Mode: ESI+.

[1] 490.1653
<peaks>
490.1654|1.000 = C18H33N3NaO7S2+ (precursor)
473.1373|0.019
472.1527|0.019
445.1434|0.103 = C17H30N2NaO6S2+ (loss of CH3NO)
429.1486|0.241 = C17H30N2NaO5S2+ (loss of CH3NO2)
403.1326|0.021 = C15H28N2NaO5S2+ (loss of C3H5NO2)
369.1454|0.075 = C15H26N2NaO5S+
360.1028|0.037 = C12H23N3NaO4S2+
309.3839|0.010
301.1199|0.036 = C11H22N2NaO4S+
299.0868|0.017 = C11H20N2NaO2S2+
287.2759|0.009
89.9874|0.010
82.8809|0.013
</peaks>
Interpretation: C18H33N3NaO7S2+; most likely C18H33N3O7S2 as [M+Na]+. No structure assigned. Another ion of the same compound would help confirm this. (p = 0.72). RT = 3.5 min

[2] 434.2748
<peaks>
416.1252|0.134
387.2797|0.058
314.0936|0.256
269.2032|0.060
265.2828|0.061
191.1434|0.321 = C13H19O+
175.1482|1.000 = C13H19+
173.1327|0.231 = C13H17+
150.9560|0.056
133.1007|0.102 = C10H13+
119.0864|0.087 = C9H11+
84.0810|0.073
55.0706|0.052
</peaks>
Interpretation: C21H40NO8+; most likely C21H36O8 as [M+NH4]+. No structure assigned. This scan alone may not settle the call. (p = 0.90). RT = 3.5 min

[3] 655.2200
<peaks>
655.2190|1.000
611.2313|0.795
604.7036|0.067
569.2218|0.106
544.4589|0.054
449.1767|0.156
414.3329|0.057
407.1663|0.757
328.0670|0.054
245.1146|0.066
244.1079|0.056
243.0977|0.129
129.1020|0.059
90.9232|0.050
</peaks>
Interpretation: C28H40NaO16+; most likely C28H40O16 as [M+Na]+. No structure assigned. RT = 3.6 min

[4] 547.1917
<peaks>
547.1908|0.056 = C26H31N2O11+ (precursor)
393.1656|0.463 = C19H25N2O7+
375.1552|0.399 = C19H23N2O6+
357.1443|0.034
297.3640|0.019
291.1349|0.030
256.7197|0.022
249.1236|0.200 = C13H17N2O3+
241.7645|0.023
231.1130|1.000 = C13H15N2O2+
190.0934|0.020
163.0389|0.022
132.0812|0.027
</peaks>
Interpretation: C26H31N2O11+; most likely C26H30N2O11 as [M+H]+. No structure assigned. (p = 0.71). RT = 3.6 min

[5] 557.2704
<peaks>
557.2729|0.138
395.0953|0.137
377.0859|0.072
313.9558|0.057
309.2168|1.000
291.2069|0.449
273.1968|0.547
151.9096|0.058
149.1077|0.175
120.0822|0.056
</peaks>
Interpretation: Formula candidates: C26H41N2O11+ (68% of fragment height). By mass alone: 149.1077 C9H13N2+. RT = 3.6 min

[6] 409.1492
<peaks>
287.1624|0.052
213.0759|1.000 = C10H13O5+
212.1023|0.053
200.1398|0.121
195.0657|0.235 = C10H11O4+
173.0815|0.056 = C8H13O4+
167.0710|0.109 = C9H11O3+
163.0389|0.427 = C9H7O3+
155.0704|0.906 = C8H11O3+
140.0470|0.160 = C7H8O3+•
120.0804|0.061
107.0497|0.052 = C7H7O+
86.0971|0.085
82.8874|0.051
</peaks>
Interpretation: Best ion formula, uncertain: C20H25O9+. (p = 0.61). RT = 3.6 min

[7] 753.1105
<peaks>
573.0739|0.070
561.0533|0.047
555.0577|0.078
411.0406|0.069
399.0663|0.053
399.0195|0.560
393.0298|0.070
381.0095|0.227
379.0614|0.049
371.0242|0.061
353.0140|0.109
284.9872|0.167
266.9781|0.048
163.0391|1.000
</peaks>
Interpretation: Formula candidates: C26H29N2O24+ (94% of fragment height). RT = 3.7 min

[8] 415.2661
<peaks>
415.2665|1.000 = C18H35N6O5+ (precursor)
379.0612|0.024
361.0510|0.027
285.1917|0.120 = C13H25N4O3+
172.1082|0.110 = C7H14N3O2+
163.0392|0.152 = C9H7O3+
156.1130|0.021 = C7H14N3O+
112.9009|0.017
94.0252|0.017
86.0970|0.137 = C5H12N+
82.8853|0.018
70.0659|0.021 = C4H8N+
</peaks>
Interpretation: C18H35N6O5+; most likely C18H34N6O5 as [M+H]+. No structure assigned. Class: Polypeptides. This scan alone may not settle the call. (p = 0.89). RT = 3.8 min

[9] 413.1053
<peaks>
413.1057|1.000 = C16H22NaO11+ (precursor)
369.1577|0.032
369.1154|0.402 = C15H22NaO9+ (loss of CO2)
336.2098|0.022
327.1048|0.113 = C13H20NaO8+ (loss of C3H2O3)
290.2883|0.018
289.0544|0.021 = C9H14NaO9+
271.0428|0.069 = C9H12NaO8+
227.0532|0.040 = C8H12NaO6+
165.0524|0.246 = C7H10NaO3+
82.8841|0.021
68.9933|0.015
52.0253|0.017
</peaks>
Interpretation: C16H22NaO11+; most likely C16H22O11 as [M+Na]+. No structure assigned. (p = 0.87). RT = 3.8 min

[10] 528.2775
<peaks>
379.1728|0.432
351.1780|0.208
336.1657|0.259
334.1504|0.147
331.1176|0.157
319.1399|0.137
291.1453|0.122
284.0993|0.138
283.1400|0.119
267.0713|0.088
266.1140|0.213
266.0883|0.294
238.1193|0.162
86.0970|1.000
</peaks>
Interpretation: By mass alone: 86.0970 C5H12N+. RT = 3.8 min

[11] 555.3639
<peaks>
555.3641|1.000 = C29H51N2O8+ (precursor)
442.4910|0.017
438.8615|0.016
423.3219|0.129 = C24H43N2O4+
416.2274|0.019 = C20H34NO8+
341.2453|0.082
298.2013|0.352 = C16H28NO4+
258.1699|0.017 = C13H24NO4+
216.1234|0.121 = C10H18NO4+
167.0046|0.015
166.1591|0.064 = C11H20N+
140.1436|0.068 = C9H18N+
123.1172|0.047 = C9H15+
84.0813|0.062 = C5H10N+
</peaks>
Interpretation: C29H51N2O8+; most likely C29H50N2O8 as [M+H]+. No structure assigned. This scan alone may not settle the call. (p = 0.83). RT = 3.8 min

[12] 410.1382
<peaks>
393.1107|0.046 = C18H21N2O6S+ (loss of NH3)
392.1271|0.094 = C18H22N3O5S+ (loss of H2O)
375.1025|0.159 = C18H19N2O5S+ (loss of H2O + NH3)
374.1172|1.000 = C18H20N3O4S+ (loss of 2 H2O)
357.0917|0.042 = C18H17N2O4S+ (loss of 2 H2O + NH3)
285.0709|0.056
271.1088|0.108
255.1127|0.293 = C15H15N2O2+
243.1137|0.055 = C14H15N2O2+
240.0319|0.121 = C10H10NO4S+
230.0820|0.149 = C13H12NO3+
229.0976|0.340 = C13H13N2O2+
199.0610|0.061 = C9H11O5+
127.0757|0.048 = C7H11O2+
</peaks>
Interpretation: Best ion formula, uncertain: C18H24N3O6S+. (p = 0.65). RT = 3.8 min

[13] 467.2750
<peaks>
467.2718|0.040 = C24H39N2O7+ (precursor)
446.2520|0.013
409.1840|0.036
342.2603|0.014
325.8075|0.013
305.2225|1.000 = C18H29N2O2+
287.2120|0.826 = C18H27N2O+
212.0382|0.013
195.0112|0.143
173.9677|0.014
149.1073|0.023
97.0287|0.016
82.8884|0.016
80.0824|0.013
</peaks>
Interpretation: C24H39N2O7+; most likely C24H38N2O7 as [M+H]+. No structure assigned. (p = 0.87). RT = 3.9 min.
Structure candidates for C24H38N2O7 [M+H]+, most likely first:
- CC(CCCCCCC(=O)N1CCCC1c1cccnc1)OC1OC(CO)C(O)C(O)C1O (in silico): 0.15
- CCC(CCCCCC(=O)N1CCCC1c1cccnc1)OC1OC(CO)C(O)C(O)C1O (in silico): 0.03
- none of these: 0.82

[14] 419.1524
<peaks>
419.1521|0.945 = C16H28NaO11+ (precursor)
413.7919|0.011
387.1209|0.052
378.0874|0.023
375.1626|1.000 = C15H28NaO9+ (loss of CO2)
355.0927|0.028
351.1415|0.040
333.1525|0.163 = C13H26NaO8+ (loss of C3H2O3)
227.1018|0.011
171.0997|0.068 = C7H16NaO3+
86.0968|0.013
82.8799|0.012
71.0862|0.017
70.0658|0.014
</peaks>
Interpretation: C16H28NaO11+; most likely C16H28O11 as [M+Na]+. No structure assigned. (p = 0.84). RT = 4.0 min

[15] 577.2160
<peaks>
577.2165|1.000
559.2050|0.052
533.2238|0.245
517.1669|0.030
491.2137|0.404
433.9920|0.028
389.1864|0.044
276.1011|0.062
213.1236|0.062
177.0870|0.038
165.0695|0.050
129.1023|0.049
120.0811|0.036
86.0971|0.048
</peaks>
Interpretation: Neutral losses: H2O to 559.2050. By mass alone: 129.1023 C6H13N2O+, 120.0811 C8H10N+, 86.0971 C5H12N+. RT = 4.0 min

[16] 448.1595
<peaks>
403.1238|0.177
267.0870|0.060 = C13H15O6+
249.0759|0.301 = C13H13O5+
224.0919|0.061 = C11H14NO4+
182.0813|1.000 = C9H12NO3+
166.0500|0.194 = C8H8NO3+
165.0548|0.477 = C9H9O3+
155.0704|0.753 = C8H11O3+
136.0758|0.229 = C8H10NO+
127.0394|0.141 = C6H7O3+
123.0443|0.075 = C7H7O2+
109.0289|0.091 = C6H5O2+
105.0339|0.587 = C7H5O+
97.0288|0.089 = C5H5O2+
</peaks>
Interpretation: C22H26NO9+; most likely C22H25NO9 as [M+H]+. No structure assigned. (p = 0.88). RT = 4.0 min

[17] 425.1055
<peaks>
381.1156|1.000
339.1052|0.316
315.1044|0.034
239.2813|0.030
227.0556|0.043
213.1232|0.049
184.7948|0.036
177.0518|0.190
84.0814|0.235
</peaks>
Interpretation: Neutral losses: CO2 to 381.1156, C3H2O3 to 339.1052. By mass alone: 84.0814 C5H10N+. RT = 4.1 min

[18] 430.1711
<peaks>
298.1295|0.028
268.1191|0.086 = C13H18NO5+
251.1857|0.040
233.1524|0.020
145.0496|0.114 = C6H9O4+
136.0758|1.000 = C8H10NO+
133.0500|0.093 = C5H9O4+
127.0393|0.064 = C6H7O3+
117.0913|0.021
115.0393|0.091 = C5H7O3+
97.0289|0.069 = C5H5O2+
85.0290|0.118 = C4H5O2+
73.0291|0.167 = C3H5O2+
69.0345|0.025
</peaks>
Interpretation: C19H28NO10+; most likely C19H27NO10 as [M+H]+. No structure assigned. (p = 0.71). RT = 4.1 min

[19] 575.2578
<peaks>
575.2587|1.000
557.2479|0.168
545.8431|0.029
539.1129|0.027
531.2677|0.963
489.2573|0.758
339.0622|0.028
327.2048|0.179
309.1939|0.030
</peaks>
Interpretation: Formula candidates: C33H39N2O5S+ (85% of fragment height). Neutral losses: H2O to 557.2479, CO2 to 531.2677, C3H2O3 to 489.2573. RT = 4.2 min

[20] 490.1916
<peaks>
324.8262|0.044
242.0488|0.164
241.0447|0.143
216.1231|0.083 = C10H18NO4+
198.2368|0.043
197.0808|1.000 = C10H13O4+
180.1842|0.046
155.0704|0.135 = C8H11O3+
140.0678|0.050
127.0392|0.054 = C6H7O3+
118.0694|0.045
109.8831|0.041
86.0969|0.061 = C5H12N+
</peaks>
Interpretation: Best ion formula, uncertain: C21H32NO12+. (p = 0.78). RT = 4.2 min

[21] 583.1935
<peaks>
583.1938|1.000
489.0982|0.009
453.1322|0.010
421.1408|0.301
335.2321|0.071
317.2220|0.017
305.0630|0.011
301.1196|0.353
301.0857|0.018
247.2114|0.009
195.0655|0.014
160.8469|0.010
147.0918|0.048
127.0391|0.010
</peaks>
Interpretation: Neutral losses: C6H10O5 to 421.1408. By mass alone: 147.0918 C9H11N2+. RT = 4.2 min

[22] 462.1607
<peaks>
362.1673|0.033
353.8418|0.029
308.0928|0.053
255.7951|0.025
197.0809|1.000 = C10H13O4+
191.8821|0.025
179.0494|0.056 = C13H7O+
167.0700|0.046 = C9H11O3+
155.0704|0.128 = C8H11O3+
137.0962|0.107 = C9H13O+
86.0970|0.080
85.0289|0.035
53.9924|0.021
</peaks>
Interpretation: Best ion formula, uncertain: C19H28NO12+. (p = 0.79). RT = 4.3 min

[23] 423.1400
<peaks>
362.1234|0.261 = C18H20NO7+ (loss of CH3NO2)
360.1078|1.000 = C18H18NO7+ (loss of CH5NO2)
346.0926|0.078 = C17H16NO7+ (loss of C2H7NO2)
342.0969|0.092 = C18H16NO6+ (loss of CH7NO3)
334.1288|0.067 = C17H20NO6+ (loss of C2H3NO3)
332.1129|0.111 = C17H18NO6+ (loss of C2H5NO3)
330.0970|0.079 = C17H16NO6+ (loss of C2H7NO3)
328.0816|0.199 = C17H14NO6+ (loss of C2H9NO3)
302.1023|0.199 = C16H16NO5+
300.0860|0.069 = C16H14NO5+
274.1073|0.163 = C15H16NO4+
196.0971|0.115 = C10H14NO3+
184.0605|0.061 = C8H10NO4+
152.0707|0.123 = C8H10NO2+
</peaks>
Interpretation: Best ion formula, uncertain: C19H23N2O9+. (p = 0.63). RT = 4.3 min

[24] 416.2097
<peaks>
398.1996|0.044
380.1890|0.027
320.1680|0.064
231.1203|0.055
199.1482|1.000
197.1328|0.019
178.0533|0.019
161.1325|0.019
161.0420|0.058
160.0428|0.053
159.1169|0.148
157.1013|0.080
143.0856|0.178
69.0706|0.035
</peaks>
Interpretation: Formula candidates: C20H34NO6S+ (91% of fragment height). Assuming C20H34NO6S+: peaks explained: 398.1996 C20H32NO5S+, 320.1680 C18H26NO2S+, 199.1482 C15H19+, 161.0420 C10H9S+, 160.0428 C6H10NO2S+, 159.1169 C12H15+, 157.1013 C12H13+, 143.0856 C11H11+. RT = 4.3 min

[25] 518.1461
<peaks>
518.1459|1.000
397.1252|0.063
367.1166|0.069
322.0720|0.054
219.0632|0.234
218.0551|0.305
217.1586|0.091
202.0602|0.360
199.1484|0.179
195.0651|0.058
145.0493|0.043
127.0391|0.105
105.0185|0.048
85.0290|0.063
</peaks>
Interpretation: By mass alone: 127.0391 C6H7O3+, 105.0185 C3H5O4+, 85.0290 C4H5O2+. RT = 4.3 min

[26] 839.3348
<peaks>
700.2699|0.049 = C34H42N3O13+
684.2748|0.104
682.2626|0.141 = C34H40N3O12+
677.2834|0.051 = C35H41N4O10+
522.2239|0.721 = C28H32N3O7+
521.2144|0.052
520.2081|1.000 = C28H30N3O7+
506.1891|0.052 = C21H32NO13+
490.1978|0.070 = C27H28N3O6+
488.1841|0.060
369.1450|0.104 = C20H21N2O5+
357.1456|0.117 = C19H21N2O5+
337.1179|0.121 = C19H17N2O4+
166.0867|0.053 = C9H12NO2+
</peaks>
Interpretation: C41H51N4O15+; most likely C41H50N4O15 as [M+H]+. No structure assigned. Class: Tetrapyrroles and derivatives. (p = 0.86). RT = 4.4 min

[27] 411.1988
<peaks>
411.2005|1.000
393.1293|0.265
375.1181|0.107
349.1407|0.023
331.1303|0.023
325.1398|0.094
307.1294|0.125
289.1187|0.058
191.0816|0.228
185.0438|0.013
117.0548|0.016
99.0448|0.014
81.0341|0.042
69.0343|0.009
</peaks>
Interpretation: Best ion formula, uncertain: C19H32NaO8+. This scan alone may not settle the call. RT = 4.4 min

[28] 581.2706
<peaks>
581.2712|0.013 = C28H41N2O11+ (precursor)
333.2173|1.000 = C19H29N2O3+
315.2068|0.299 = C19H27N2O2+
287.2118|0.150 = C18H27N2O+
127.0391|0.011
</peaks>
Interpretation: Best ion formula, uncertain: C28H41N2O11+. (p = 0.81). RT = 4.4 min

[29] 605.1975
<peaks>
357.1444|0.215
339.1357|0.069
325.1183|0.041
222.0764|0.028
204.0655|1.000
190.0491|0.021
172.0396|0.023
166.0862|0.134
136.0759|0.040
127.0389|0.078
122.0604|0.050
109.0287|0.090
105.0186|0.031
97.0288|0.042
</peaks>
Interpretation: Formula candidates: C28H33N2O13+ (92% of fragment height). By mass alone: 127.0389 C6H7O3+, 109.0287 C6H5O2+. RT = 4.5 min

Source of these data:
Source given for the study: Viridiplantae
Mass spectrometer: Orbitrap Fusion
Sample: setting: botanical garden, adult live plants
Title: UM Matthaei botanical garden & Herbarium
